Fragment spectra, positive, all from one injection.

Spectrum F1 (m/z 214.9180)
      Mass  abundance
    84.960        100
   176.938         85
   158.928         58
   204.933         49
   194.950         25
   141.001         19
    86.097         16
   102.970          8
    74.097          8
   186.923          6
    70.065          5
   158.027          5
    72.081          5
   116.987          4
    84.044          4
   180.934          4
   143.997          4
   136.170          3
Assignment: Likely inorganic or metal-containing ion. Observed at 2.8 min.

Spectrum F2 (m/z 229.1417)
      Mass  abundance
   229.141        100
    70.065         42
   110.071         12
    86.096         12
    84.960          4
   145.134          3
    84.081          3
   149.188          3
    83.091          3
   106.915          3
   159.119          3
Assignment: Low-mass fragments fit 110.071 C5H8N3+, 86.096 C5H12N+, 84.081 C5H10N+, 70.065 C4H8N+. Often a marker: 110.071 (histidine immonium), 86.096 (leucine or isoleucine immonium), 70.065 (proline immonium); isomers are possible. No formula scored well. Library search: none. Observed at 2.9 min.

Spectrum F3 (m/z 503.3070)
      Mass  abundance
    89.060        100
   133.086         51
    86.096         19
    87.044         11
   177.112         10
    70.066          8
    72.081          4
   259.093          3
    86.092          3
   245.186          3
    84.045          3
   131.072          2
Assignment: Low-mass fragments fit 133.086 C6H13O3+, 89.060 C4H9O2+, 87.044 C4H7O2+, 86.096 C5H12N+, 70.066 C4H8N+. Often a marker: 133.086 (polyethylene glycol unit), 89.060 (polyethylene glycol unit), 86.096 (leucine or isoleucine immonium); isomers are possible. Candidate ion formulas, none certain: C23H43N4O8+ 0.30. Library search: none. Observed at 2.9 min.

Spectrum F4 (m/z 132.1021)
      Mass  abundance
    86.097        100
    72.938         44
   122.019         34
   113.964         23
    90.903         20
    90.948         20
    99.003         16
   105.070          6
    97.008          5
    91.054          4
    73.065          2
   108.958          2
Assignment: Ion C6H14NO2+, likely [M+H]+ of C6H13NO2; structure open. Much of the strong signal is not assigned to this ion. Observed at 2.9 min.

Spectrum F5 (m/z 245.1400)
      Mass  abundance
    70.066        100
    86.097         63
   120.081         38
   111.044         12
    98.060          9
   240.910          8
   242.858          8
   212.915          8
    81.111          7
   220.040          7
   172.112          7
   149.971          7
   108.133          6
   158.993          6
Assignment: Candidate ion formulas, none certain: C13H17N4O+ 0.66. Top candidate: [M+H]+ of C13H16N4O. Assuming C13H17N4O+: main product ions: 172.112 C12H14N+, 120.081 C8H10N+, 98.060 C5H8NO+, 86.097 C5H12N+, 70.066 C4H8N+. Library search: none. Observed at 2.9 min.

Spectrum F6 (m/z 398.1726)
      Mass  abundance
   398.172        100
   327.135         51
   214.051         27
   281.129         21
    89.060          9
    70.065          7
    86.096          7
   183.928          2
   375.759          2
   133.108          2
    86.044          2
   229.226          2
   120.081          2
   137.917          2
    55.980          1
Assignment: Tentative composition C16H29N3NaO5S+. Observed at 2.9 min.
Annotated peaks: 70.065 = C4H8N+ | 86.096 = C5H12N+ | 89.060 = C4H9O2+ | 281.129 = C12H22N2NaO2S+ (C4H7NO3 lost) | 327.135 = C13H24N2NaO4S+ (C3H5NO lost) | 398.172 = C16H29N3NaO5S+ (precursor)

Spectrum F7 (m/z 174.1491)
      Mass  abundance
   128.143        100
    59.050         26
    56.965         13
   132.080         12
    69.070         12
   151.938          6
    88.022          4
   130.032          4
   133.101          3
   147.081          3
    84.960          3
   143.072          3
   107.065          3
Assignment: Ion C9H20NO2+, likely [M+H]+ of C9H19NO2; structure open. This scan alone may not settle the call. Observed at 2.9 min.
Annotated peaks: 59.050 = C3H7O+ (C6H13NO lost) | 69.070 = C5H9+ (C4H11NO2 lost) | 128.143 = C8H18N+ (CH2O2 lost)

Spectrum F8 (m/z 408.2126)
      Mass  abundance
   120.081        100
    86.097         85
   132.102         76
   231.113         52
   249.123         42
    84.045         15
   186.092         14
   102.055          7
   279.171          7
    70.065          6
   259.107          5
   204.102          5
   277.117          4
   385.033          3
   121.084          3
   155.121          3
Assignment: Tentatively Glu-Phe-Ile, CCC(C)C(NC(=O)C(Cc1ccccc1)NC(=O)C(N)CCC(=O)O)C(=O)O or a related isomer (C20H29N3O6, [M+H]+). Class: Polypeptides. Observed at 2.9 min.
Annotated peaks: 70.065 = C4H8N+ | 84.045 = C4H6NO+ | 86.097 = C5H12N+ | 102.055 = C4H8NO2+ | 120.081 = C8H10N+ | 132.102 = C6H14NO2+ | 186.092 = C12H12NO+ | 204.102 = C12H14NO2+ | 231.113 = C13H15N2O2+ (C7H15NO4 lost) | 249.123 = C13H17N2O3+ (C7H13NO3 lost) | 259.107 = C14H15N2O3+ (C6H15NO3 lost) | 277.117 = C14H17N2O4+ (C6H13NO2 lost) | 279.171 = C15H23N2O3+ (C5H7NO3 lost)
Candidates for C20H29N3O6 [M+H]+, with the chance of each: Glu-Phe-Ile, CCC(C)C(NC(=O)C(Cc1ccccc1)NC(=O)C(N)CCC(=O)O)C(=O)O (8%) | Glu-Phe-Leu, CC(C)CC(NC(=O)C(Cc1ccccc1)NC(=O)C(N)CCC(=O)O)C(=O)O (7%) | none of these (85%)

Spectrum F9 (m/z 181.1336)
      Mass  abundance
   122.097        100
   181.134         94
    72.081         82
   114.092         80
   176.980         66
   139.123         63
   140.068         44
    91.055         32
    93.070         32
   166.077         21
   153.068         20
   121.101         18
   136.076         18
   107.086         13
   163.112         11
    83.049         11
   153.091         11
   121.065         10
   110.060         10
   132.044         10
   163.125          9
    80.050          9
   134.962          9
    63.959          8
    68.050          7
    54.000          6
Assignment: Ion C10H17N2O+, likely [M+H]+ of C10H16N2O; structure open. Observed at 2.9 min.
Annotated peaks: 68.050 = C4H6N+ (C6H11NO lost) | 72.081 = C4H10N+ (C6H7NO lost) | 80.050 = C5H6N+ (C5H11NO lost) | 83.049 = C5H7O+ (C5H10N2 lost) | 91.055 = C7H7+ (C3H10N2O lost) | 93.070 = C7H9+ (C3H8N2O lost) | 107.086 = C8H11+ (C2H6N2O lost) | 110.060 = C6H8NO+ (C4H9N lost) | 114.092 = C6H12NO+ (C4H5N lost) | 121.065 = C8H9O+ (C2H8N2 lost) | 121.101 = C9H13+ (CH4N2O lost) | 122.097 = C8H12N+ (C2H5NO lost) | 136.076 = C8H10NO+ (C2H7N lost) | 139.123 = C8H15N2+ (C2H2O lost) | 181.134 = C10H17N2O+ (precursor)
Candidates for C10H16N2O [M+H]+, with the chance of each: CC(=O)NCCCCn1cccc1 (in silico) (18%) | none of these (82%)

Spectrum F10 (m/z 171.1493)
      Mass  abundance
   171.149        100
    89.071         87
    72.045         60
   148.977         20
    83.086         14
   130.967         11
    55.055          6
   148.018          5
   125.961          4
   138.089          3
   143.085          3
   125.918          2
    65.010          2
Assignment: Ion C9H19N2O+, likely [M+H]+ of C9H18N2O; structure open. Observed at 3.0 min.
Annotated peaks: 55.055 = C4H7+ (C5H12N2O lost) | 72.045 = C3H6NO+ (C6H13N lost) | 83.086 = C6H11+ (C3H8N2O lost) | 89.071 = C3H9N2O+ (C6H10 lost) | 171.149 = C9H19N2O+ (precursor)
Candidates for C9H18N2O [M+H]+, with the chance of each: 3-Cyclohexyl-1,1-dimethylurea, CN(C)C(=O)NC1CCCCC1 (14%) | none of these (86%)

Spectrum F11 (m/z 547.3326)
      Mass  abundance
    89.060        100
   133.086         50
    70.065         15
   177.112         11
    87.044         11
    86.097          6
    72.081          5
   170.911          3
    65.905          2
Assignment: Low-mass fragments fit 133.086 C6H13O3+, 89.060 C4H9O2+, 87.044 C4H7O2+, 86.097 C5H12N+, 72.081 C4H10N+, 70.065 C4H8N+. Often a marker: 133.086 (polyethylene glycol unit), 89.060 (polyethylene glycol unit); isomers are possible. No formula scored well. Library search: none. Observed at 3.0 min.

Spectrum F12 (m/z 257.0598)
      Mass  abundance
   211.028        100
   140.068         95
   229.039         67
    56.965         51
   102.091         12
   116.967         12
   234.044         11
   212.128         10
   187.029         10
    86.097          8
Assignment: No formula scored well. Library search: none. Observed at 3.0 min.

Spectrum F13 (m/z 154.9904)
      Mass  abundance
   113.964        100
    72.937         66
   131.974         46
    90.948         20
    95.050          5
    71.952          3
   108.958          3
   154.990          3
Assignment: Likely inorganic or metal-containing ion. Observed at 3.0 min.

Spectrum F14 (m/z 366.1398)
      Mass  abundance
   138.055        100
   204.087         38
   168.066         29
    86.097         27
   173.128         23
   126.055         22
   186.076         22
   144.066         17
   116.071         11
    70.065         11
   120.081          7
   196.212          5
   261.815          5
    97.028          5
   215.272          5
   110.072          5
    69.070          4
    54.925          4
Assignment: Tentatively Gal.beta.1-4GlcNAc, CC(=O)NC1C(O)OC(CO)C(OC2OC(CO)C(O)C(O)C2O)C1O or a related isomer (C14H25NO11, [M+H-H2O]+). Class: Organooxygen compounds. Observed at 3.0 min.
Annotated peaks: 69.070 = C5H9+ | 70.065 = C4H8N+ | 86.097 = C5H12N+ | 97.028 = C5H5O2+ | 116.071 = C5H10NO2+ | 120.081 = C8H10N+ | 126.055 = C6H8NO2+ | 138.055 = C7H8NO2+ | 144.066 = C6H10NO3+ | 168.066 = C8H10NO3+ (C6H14O7 lost) | 186.076 = C8H12NO4+ (C6H12O6 lost) | 204.087 = C8H14NO5+ (C6H10O5 lost)
Candidates for C14H25NO11 [M+H-H2O]+, with the chance of each: Gal.beta.1-4GlcNAc, CC(=O)NC1C(O)OC(CO)C(OC2OC(CO)C(O)C(O)C2O)C1O (63%) | Glycan Lacto-N-biose, CC(=O)NC1C(O)OC(CO)C(O)C1OC1OC(CO)C(O)C(O)C1O (6%) | none of these (31%)

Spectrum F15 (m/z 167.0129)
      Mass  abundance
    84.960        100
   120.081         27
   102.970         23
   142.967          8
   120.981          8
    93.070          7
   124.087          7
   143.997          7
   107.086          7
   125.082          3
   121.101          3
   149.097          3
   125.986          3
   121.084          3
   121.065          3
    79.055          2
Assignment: Reads as calcium adduct ion (CaC5H7N2O2+). This scan alone may not settle the call. Observed at 3.0 min.

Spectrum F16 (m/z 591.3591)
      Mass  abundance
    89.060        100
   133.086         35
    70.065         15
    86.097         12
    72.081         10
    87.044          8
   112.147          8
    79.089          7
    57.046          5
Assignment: Low-mass fragments fit 133.086 C6H13O3+, 89.060 C4H9O2+, 87.044 C4H7O2+, 86.097 C5H12N+, 72.081 C4H10N+, 70.065 C4H8N+. Often a marker: 133.086 (polyethylene glycol unit), 89.060 (polyethylene glycol unit); isomers are possible. No formula scored well. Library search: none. Observed at 3.1 min.

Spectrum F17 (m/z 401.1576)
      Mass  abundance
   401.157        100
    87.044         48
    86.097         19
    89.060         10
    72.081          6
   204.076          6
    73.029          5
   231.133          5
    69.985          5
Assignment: Low-mass fragments fit 89.060 C4H9O2+, 87.044 C4H7O2+, 86.097 C5H12N+, 73.029 C3H5O2+, 72.081 C4H10N+. Often a marker: 89.060 (polyethylene glycol unit), 86.097 (leucine or isoleucine immonium); isomers are possible. No formula scored well. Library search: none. Observed at 3.1 min.

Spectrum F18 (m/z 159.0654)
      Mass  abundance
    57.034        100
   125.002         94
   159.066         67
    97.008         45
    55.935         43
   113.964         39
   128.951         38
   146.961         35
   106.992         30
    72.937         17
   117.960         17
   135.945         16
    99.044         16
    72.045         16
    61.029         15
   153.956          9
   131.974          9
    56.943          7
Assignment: Tentative composition C7H11O4+. This scan alone may not settle the call. Observed at 3.1 min.

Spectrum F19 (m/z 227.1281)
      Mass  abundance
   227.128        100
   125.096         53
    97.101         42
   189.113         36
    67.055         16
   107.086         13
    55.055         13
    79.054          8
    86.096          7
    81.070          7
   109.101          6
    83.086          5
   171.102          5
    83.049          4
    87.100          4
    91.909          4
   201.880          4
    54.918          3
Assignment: Mass differences fit C6H10O4 to 81.070. Low-mass fragments fit 171.102 C9H15O3+, 125.096 C8H13O+, 109.101 C8H13+, 107.086 C8H11+, 97.101 C7H13+, 86.096 C5H12N+, 83.086 C6H11+, 83.049 C5H7O+, 81.070 C6H9+, 79.054 C6H7+, 67.055 C5H7+, 55.055 C4H7+. No formula scored well. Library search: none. Observed at 3.1 min.

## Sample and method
Sample origin: Homo sapiens
MS platform: Q Exactive
Time: waking
Extract: 80% methanol
Material: saliva
Title: SEED - Saliva Dataset
